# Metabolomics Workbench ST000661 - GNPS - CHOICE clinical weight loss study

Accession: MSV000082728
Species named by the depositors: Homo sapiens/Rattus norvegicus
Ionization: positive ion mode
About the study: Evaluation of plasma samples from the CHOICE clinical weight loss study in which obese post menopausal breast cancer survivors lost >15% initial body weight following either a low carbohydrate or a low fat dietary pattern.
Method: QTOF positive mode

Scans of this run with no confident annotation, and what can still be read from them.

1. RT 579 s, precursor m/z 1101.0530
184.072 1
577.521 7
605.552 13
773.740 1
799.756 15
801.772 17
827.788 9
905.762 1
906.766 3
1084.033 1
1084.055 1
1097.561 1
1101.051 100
Best ion formula, uncertain: C71H138NO6+.
Peak formulas, by exact mass: 1101.051 C71H138NO6+ precursor | 1084.033 C71H135O6+ loss of NH3 | 827.788 C55H103O4+ | 801.772 C53H101O4+ | 799.756 C53H99O4+

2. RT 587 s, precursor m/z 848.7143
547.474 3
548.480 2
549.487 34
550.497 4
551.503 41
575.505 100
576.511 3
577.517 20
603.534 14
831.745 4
Best ion formula, uncertain: C55H94NO5+. This ion alone may not settle the call. (p = 0.59).
Peak formulas, by exact mass: 603.534 C39H71O4+ | 577.517 C37H69O4+ | 575.505 C37H67O4+ | 551.503 C35H67O4+ | 549.487 C35H65O4+

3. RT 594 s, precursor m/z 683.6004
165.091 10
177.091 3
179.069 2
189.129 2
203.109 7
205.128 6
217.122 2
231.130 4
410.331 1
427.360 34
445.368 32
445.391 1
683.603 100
Best ion formula, uncertain: C45H79O4+. A better scan would help confirm this. (p = 0.71).
Peak formulas, by exact mass: 683.603 C45H79O4+ precursor | 445.368 C29H49O3+ | 427.360 C29H47O2+ | 217.122 C14H17O2+ | 203.109 C13H15O2+ | 177.091 C11H13O2+ | 165.091 C10H13O2+
